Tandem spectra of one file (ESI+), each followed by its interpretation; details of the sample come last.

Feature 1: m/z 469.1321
strong (>30%): 469.1320 [C19H26NaO12+ precursor]
medium (5-30%): 317.0859 [C13H17O9+]
weak (<5%): 175.0333 185.0436 [C8H9O5+] 229.0703 [C10H13O6+] 318.0898 337.0886 [C14H18NaO8+]
Result: Likely Gaultherin, COC(=O)c1ccccc1OC1OC(COC2OCC(O)C(O)C2O)C(O)C(O)C1O or a close isomer (C19H26O12, [M+Na]+). Likely class: Organooxygen compounds. Confidence 0.89. RT 200 s.
Candidates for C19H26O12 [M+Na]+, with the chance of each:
- 0.40 Gaultherin, COC(=O)c1ccccc1OC1OC(COC2OCC(O)C(O)C2O)C(O)C(O)C1O
- 0.60 something else

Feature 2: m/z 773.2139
strong (>30%): 303.0500 [C15H11O7+]
medium (5-30%): 304.0531 397.1475 465.1033 [C21H21O12+] 466.1052
weak (<5%): 85.0288 129.0529 207.1375 305.0554
Result: Tentatively CC1OC(OCC2OC(Oc3cc(O)c4c(=O)c(OC5OC(CO)C(O)C(O)C5O)c(-c5ccc(O)c(O)c5)oc4c3)C(O)C(O)C2O)C(O)C(O)C1O or a related isomer (C33H40O21, [M+H]+). Likely class: Flavonoids. Confidence 0.53. RT 189 s.

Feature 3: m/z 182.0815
strong (>30%): 148.0397 [C8H6NO2+]
medium (5-30%): 91.0547 [C7H7+ benzyl/tropylium] 92.0508 95.0503 119.0483 [C8H7O+] 120.0453 [C7H6NO+] 123.0439 [C7H7O2+] 136.0383 136.0754 [C8H10NO+ tyrosine immonium] 138.0552 [C7H8NO2+] 150.0546 [C8H8NO2+] 166.0475
weak (<5%): 94.0657 106.0668 107.0479 110.0349 110.0589 122.0571 149.0439
Result: Likely Tyrosine, NC(Cc1ccc(O)cc1)C(=O)O (C9H11NO3, [M+H]+). Likely class: Carboxylic acids and derivatives. Confidence 0.71. RT 23 s.
Candidates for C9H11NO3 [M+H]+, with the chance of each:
- 0.71 Tyrosine, NC(Cc1ccc(O)cc1)C(=O)O
- 0.29 something else

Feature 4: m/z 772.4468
strong (>30%): 592.3860 [C33H54NO8+] 593.3876 754.4360 [C39H64NO13+] 755.4354 772.4488 [C39H66NO14+ precursor]
medium (5-30%): 161.1342 163.0407 255.2121 303.0511 [C15H11O7+] 435.2737 [C25H39O6+] 436.2769 443.2506 [C19H39O11+] 590.3741 [C26H56NO13+] 594.3899 610.3915 756.4483 770.4268
weak (<5%): 156.1034 273.2194 575.3521 611.3908 757.4412
Result: Likely formula C39H65NO14 ([M+H]+, ion C39H66NO14+). Likely class: Steroids and steroid derivatives. Confidence 0.83. RT 220 s.

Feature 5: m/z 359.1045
strong (>30%): 120.0808 [C8H10N+] 132.0469 [C5H10NOS+ (piece *CCC(=O)NCCS)] 261.1268 [C11H21N2O3S+ (piece *CC(C)(C)C(O)C(=O)NCCC(=O)NCCS)]
medium (5-30%): 121.0818 124.0767 [C7H10NO+] 141.0665 [C6H9N2O2+] 142.0855 [C7H12NO2+] 159.0576 166.0870 [C9H12NO2+] 175.0544 184.0992 243.1198 262.1293
weak (<5%): 72.0457 99.0555 114.0388 125.0711 [C6H9N2O+] 130.0859 [C6H12NO2+] 134.0451 183.0446 231.1159 [C10H19N2O2S+] 263.1198
Result: Likely Phosphopantetheine, CC(C)(COP(=O)(O)O)C(O)C(=O)NCCC(=O)NCCS (C11H23N2O7PS, [M+H]+). Likely class: Organic phosphoric acids and derivatives. Confidence 0.80. RT 32 s.
Candidates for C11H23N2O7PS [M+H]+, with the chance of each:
- 0.80 Phosphopantetheine, CC(C)(COP(=O)(O)O)C(O)C(=O)NCCC(=O)NCCS
- 0.20 something else

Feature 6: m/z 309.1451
strong (>30%): 163.0391 [C9H7O3+]
medium (5-30%): 84.0815 [C5H10N+] 130.0856 [C6H12NO2+] 135.0434 [C8H7O2+] 145.0277 [C9H5O2+] 147.1119 [C6H15N2O2+] 164.0420 180.0881
weak (<5%): 89.0405 117.0338 [C8H5O+] 120.0828 181.0883
Result: Tentatively Caffeoyl lysine, NC(CCCCNC(=O)C=Cc1ccc(O)c(O)c1)C(=O)O (C15H20N2O5, [M+H]+). Confidence 0.56. RT 35 s.
Candidates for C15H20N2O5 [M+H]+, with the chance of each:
- 0.56 Caffeoyl lysine, NC(CCCCNC(=O)C=Cc1ccc(O)c(O)c1)C(=O)O
- 0.08 NCCCCC(NC(=O)C=Cc1ccc(O)c(O)c1)C(=O)O (in silico)
- 0.36 something else

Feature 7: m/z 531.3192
strong (>30%): 222.1128 [C12H16NO3+ (piece *CCCNC(=O)CCc1ccc(O)c(O)c1)] 293.1871 [C16H25N2O3+ (piece *CCCCNCCCNC(=O)CCc1ccc(O)c(O)c1)] 531.3191 [C28H43N4O6+ precursor]
medium (5-30%): 123.0429 [C5H5N3O+•] 165.0553 [C9H9O3+ (piece *C(=O)CCc1ccc(O)c(O)c1)] 223.1172 294.1919 367.2686
Result: Likely Kukoamine A, O=C(CCc1ccc(O)c(O)c1)NCCCNCCCCNCCCNC(=O)CCc1ccc(O)c(O)c1 (C28H42N4O6, [M+H]+). Likely class: Phenols. Confidence 0.80. RT 99 s.
Candidates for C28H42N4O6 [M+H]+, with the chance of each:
- 0.80 Kukoamine A, O=C(CCc1ccc(O)c(O)c1)NCCCNCCCCNCCCNC(=O)CCc1ccc(O)c(O)c1
- 0.14 Kukoamine B, NCCCN(CCCCNCCCNC(=O)CCc1ccc(O)c(O)c1)C(=O)CCc1ccc(O)c(O)c1
- 0.06 something else

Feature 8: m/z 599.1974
strong (>30%): 107.0494 [C7H7O+ hydroxybenzyl] 259.0608 [C14H11O5+] 301.0712 [C16H13O6+] 329.1021 [C18H17O6+] 341.1024 [C19H17O6+] 353.1023 365.1013 383.1128 395.1137 407.1133 419.1117 [C24H19O7+] 431.1251
medium (5-30%): 205.0503 [C11H9O4+] 235.0599 [C12H11O5+] 247.0599 [C13H11O5+] 277.0712 [C14H13O6+] 289.0719 [C15H13O6+] 311.0919 [C18H15O5+] 413.1228 449.1227 [C25H21O8+] 461.1266 479.1334 [C26H23O9+]
Result: Likely Phloretin + C-Hex, C-Hex, O=C(CCc1ccc(O)cc1)c1c(O)c(C2OC(CO)C(O)C(O)C2O)c(O)c(C2OC(CO)C(O)C(O)C2O)c1O (C27H34O15, [M+H]+). Likely class: Linear 1,3-diarylpropanoids. Confidence 0.76. RT 228 s.
Candidates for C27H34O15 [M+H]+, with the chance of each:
- 0.76 Phloretin + C-Hex, C-Hex, O=C(CCc1ccc(O)cc1)c1c(O)c(C2OC(CO)C(O)C(O)C2O)c(O)c(C2OC(CO)C(O)C(O)C2O)c1O
- 0.04 O=C(CCc1cc(C2OC(CO)C(O)C(O)C2O)c(O)c(C2OC(CO)C(O)C(O)C2O)c1)c1c(O)cc(O)cc1O
- 0.20 something else

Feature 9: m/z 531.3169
strong (>30%): 222.1126 [C12H16NO3+ (piece *CCCNC(=O)CCc1ccc(O)c(O)c1)] 293.1862 [C16H25N2O3+ (piece *CCCCNCCCNC(=O)CCc1ccc(O)c(O)c1)] 531.3187 [C28H43N4O6+ precursor]
medium (5-30%): 165.0548 [C9H9O3+ (piece *C(=O)CCc1ccc(O)c(O)c1)] 223.1143 294.1901 339.1096 483.1558
weak (<5%): 123.0437 [C7H7O2+ (piece *Cc1ccc(O)c(O)c1)] 163.0390 363.1115 513.3095
Result: Likely Kukoamine A, O=C(CCc1ccc(O)c(O)c1)NCCCNCCCCNCCCNC(=O)CCc1ccc(O)c(O)c1 (C28H42N4O6, [M+H]+). Likely class: Phenols. Confidence 0.82. RT 107 s.
Candidates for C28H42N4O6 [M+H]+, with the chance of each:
- 0.82 Kukoamine A, O=C(CCc1ccc(O)c(O)c1)NCCCNCCCCNCCCNC(=O)CCc1ccc(O)c(O)c1
- 0.14 Kukoamine B, NCCCN(CCCCNCCCNC(=O)CCc1ccc(O)c(O)c1)C(=O)CCc1ccc(O)c(O)c1
- 0.04 something else

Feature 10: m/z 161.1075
strong (>30%): 143.0728 [C10H9N+•] 144.0811 [C10H10N+]
medium (5-30%): 91.0532 103.0543 [C8H7+] 115.0538 [C9H7+] 117.0685 128.0504 145.0826 155.0622
weak (<5%): 90.9479 116.0487 [C8H6N+] 142.0632 145.0681
Result: Likely Tryptamine, NCCc1c[nH]c2ccccc12 (C10H12N2, [M+H]+). Likely class: Indoles and derivatives. Confidence 0.83. RT 74 s.
Candidates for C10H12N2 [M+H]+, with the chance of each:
- 0.83 Tryptamine, NCCc1c[nH]c2ccccc12
- 0.17 something else

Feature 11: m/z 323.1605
strong (>30%): 145.0291 [C9H5O2+] 177.0545 [C10H9O3+]
medium (5-30%): 117.0315 135.0445 [C8H7O2+] 146.0287 149.0595 [C9H9O2+] 163.0381 [C9H7O3+] 178.0588
weak (<5%): 164.0463
Result: Likely formula C16H22N2O5 ([M+H]+, ion C16H23N2O5+). Confidence 0.79. RT 87 s.

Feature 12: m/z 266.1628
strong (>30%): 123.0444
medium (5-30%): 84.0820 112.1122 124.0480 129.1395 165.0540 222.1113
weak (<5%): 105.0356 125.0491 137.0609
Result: Small ions: 112.1122 C7H14N+. No confident formula. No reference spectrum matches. RT 104 s.

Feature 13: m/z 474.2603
strong (>30%): 222.1127 [C12H16NO3+ (piece *CCCNC(=O)CCc1ccc(O)c(O)c1)] 474.2608 [C25H36N3O6+ precursor]
medium (5-30%): 123.0443 [C7H7O2+ (piece *Cc1ccc(O)c(O)c1)] 165.0543 [C9H9O3+ (piece *C(=O)CCc1ccc(O)c(O)c1)] 223.1160 236.1288 [C13H18NO3+ (piece *CCCCNC(=O)CCc1ccc(O)c(O)c1)]
weak (<5%): 293.1862 [C16H25N2O3+] 310.2122 457.2394
Result: Likely Di-dihydrocaffeoyl spermidine, O=C(CCc1ccc(O)c(O)c1)NCCCCNCCCNC(=O)CCc1ccc(O)c(O)c1 (C25H35N3O6, [M+H]+). Likely class: Phenols. Confidence 0.80. RT 190 s.
Candidates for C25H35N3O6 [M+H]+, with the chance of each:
- 0.80 Di-dihydrocaffeoyl spermidine, O=C(CCc1ccc(O)c(O)c1)NCCCCNCCCNC(=O)CCc1ccc(O)c(O)c1
- 0.06 NCCCCN(CCCNC(=O)CCc1ccc(O)c(O)c1)C(=O)CCc1ccc(O)c(O)c1
- 0.03 NCCCNCCCCN(C(=O)CCc1ccc(O)c(O)c1)C(=O)CCc1ccc(O)c(O)c1
- 0.03 NCCCN(CCCCNC(=O)CCc1ccc(O)c(O)c1)C(=O)CCc1ccc(O)c(O)c1
- 0.08 something else

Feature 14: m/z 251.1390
strong (>30%): 135.0443 [C8H7O2+ (piece *C=Cc1ccc(O)c(O)c1)] 163.0391 [C9H7O3+ caffeoyl acylium]
medium (5-30%): 89.0393 [C7H5+] 117.0340 [C8H5O+] 120.0812 [C8H10N+] 145.0295
weak (<5%): 72.0823 107.0491 136.0470 160.0755 164.0414
Result: Likely Caffeoyl putrescin, NCCCCNC(=O)C=Cc1ccc(O)c(O)c1 (C13H18N2O3, [M+H]+). Likely class: Cinnamic acids and derivatives. Confidence 0.88. RT 31 s.
Candidates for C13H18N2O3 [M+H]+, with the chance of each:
- 0.88 Caffeoyl putrescin, NCCCCNC(=O)C=Cc1ccc(O)c(O)c1
- 0.12 something else

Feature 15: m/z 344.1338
strong (>30%): 147.0439 [C9H7O2+] 163.0388 [C9H7O3+]
medium (5-30%): 117.0340 [C8H5O+] 119.0480 135.0428 145.0275 164.0428 165.0543 [C9H9O3+]
weak (<5%): 85.0276 [C4H5O2+] 89.0390 97.0297 136.0479 148.0495 307.0839
Result: Likely formula C15H18O8 ([M+NH4]+, ion C15H22NO8+). Confidence 0.90. RT 107 s.

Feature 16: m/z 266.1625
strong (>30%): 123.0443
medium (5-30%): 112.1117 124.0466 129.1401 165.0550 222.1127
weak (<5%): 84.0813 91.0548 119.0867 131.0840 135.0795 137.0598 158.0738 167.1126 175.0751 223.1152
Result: Small ions: 112.1117 C7H14N+. No confident formula. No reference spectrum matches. RT 109 s.

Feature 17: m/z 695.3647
strong (>30%): 222.1112 [C10H14N4O2+•] 693.3456 695.3639 [C37H51N4O9+ precursor]
medium (5-30%): 163.0390 [C9H7O3+] 220.0960 [C12H14NO3+] 223.1145 293.1868 [C16H25N2O3+] 359.1318 457.2372 [C30H33O4+] 531.3178 [C28H43N4O6+]
weak (<5%): 165.0590 221.1059 287.0536 291.1699 [C16H23N2O3+] 294.1920 303.0500 [C15H11O7+] 360.1289 [C15H22NO9+] 458.2452 [C28H32N3O3+] 649.1061
Result: Likely formula C37H50N4O9 ([M+H]+, ion C37H51N4O9+). Likely class: Phenols. This scan alone may not settle the call. Confidence 0.92. RT 225 s.
Candidates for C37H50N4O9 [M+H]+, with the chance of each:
- 0.17 NCCCN(CCCCN(CCCNC(=O)CCc1ccc(O)c(O)c1)C(=O)CCc1ccc(O)c(O)c1)C(=O)CCc1ccc(O)c(O)c1
- 0.17 O=C(CCc1ccc(O)c(O)c1)NCCCNCCCCN(CCCNC(=O)CCc1ccc(O)c(O)c1)C(=O)CCc1ccc(O)c(O)c1 (in silico)
- 0.66 something else

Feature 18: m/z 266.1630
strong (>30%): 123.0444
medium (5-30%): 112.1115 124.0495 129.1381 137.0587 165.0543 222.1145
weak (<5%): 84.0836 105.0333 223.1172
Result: Small ions: 129.1381 C7H17N2+, 112.1115 C7H14N+. No confident formula. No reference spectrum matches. RT 102 s.

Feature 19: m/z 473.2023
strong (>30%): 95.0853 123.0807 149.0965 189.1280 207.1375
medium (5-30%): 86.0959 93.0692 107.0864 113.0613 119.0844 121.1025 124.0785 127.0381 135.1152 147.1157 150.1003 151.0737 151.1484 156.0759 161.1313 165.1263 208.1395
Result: Losses from the precursor: C12H20O10 to 149.0965. Small ions: 151.1484 C11H19+, 149.0965 C10H13O+, 123.0807 C8H11O+, 95.0853 C7H11+, 86.0959 C5H12N+. No confident formula. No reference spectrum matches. RT 221 s.

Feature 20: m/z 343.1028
strong (>30%): 163.0393 [C9H7O3+]
medium (5-30%): 123.0427 135.0441 [C8H7O2+] 145.0283 [C9H5O2+] 147.0763 164.0416 307.0824 [C15H15O7+]
weak (<5%): 107.0499 [C7H7O+] 181.0501 [C9H9O4+]
Result: Tentatively Caffeic acid hexoside, O=C(C=Cc1ccc(O)c(O)c1)OC1OC(CO)C(O)C(O)C1O or a related isomer (C15H18O9, [M+H]+). Likely class: Cinnamic acids and derivatives. Confidence 0.60. RT 83 s.
Candidates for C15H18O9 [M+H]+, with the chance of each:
- 0.60 Caffeic acid hexoside, O=C(C=Cc1ccc(O)c(O)c1)OC1OC(CO)C(O)C(O)C1O
- 0.04 Caffeic acid 3-glucoside, O=C(O)C=Cc1ccc(O)c(OC2OC(CO)C(O)C(O)C2O)c1
- 0.36 something else

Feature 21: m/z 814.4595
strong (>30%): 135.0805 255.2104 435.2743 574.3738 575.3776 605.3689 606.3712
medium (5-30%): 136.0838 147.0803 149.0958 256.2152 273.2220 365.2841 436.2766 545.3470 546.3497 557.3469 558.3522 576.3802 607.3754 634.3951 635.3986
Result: Losses from the precursor: C6H12O6 to 634.3951. Small ions: 135.0805 C9H11O+. No confident formula. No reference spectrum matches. RT 228 s.

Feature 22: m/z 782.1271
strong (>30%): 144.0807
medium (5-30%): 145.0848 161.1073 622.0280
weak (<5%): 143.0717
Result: Small ions: 161.1073 C10H13N2+, 144.0807 C10H10N+. No confident formula. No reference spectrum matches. RT 71 s.

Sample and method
Organism: Solanum lycopersicum
Acquired on: maXis
Sample metadata: strain: cherry tomato; method: C18 reverse phase, positive ESI, maXis Impact; organic: yes; material: tomato fruit; extract: ethanol-water (19:1); treatment: fresh; setting: Grocery store
Project: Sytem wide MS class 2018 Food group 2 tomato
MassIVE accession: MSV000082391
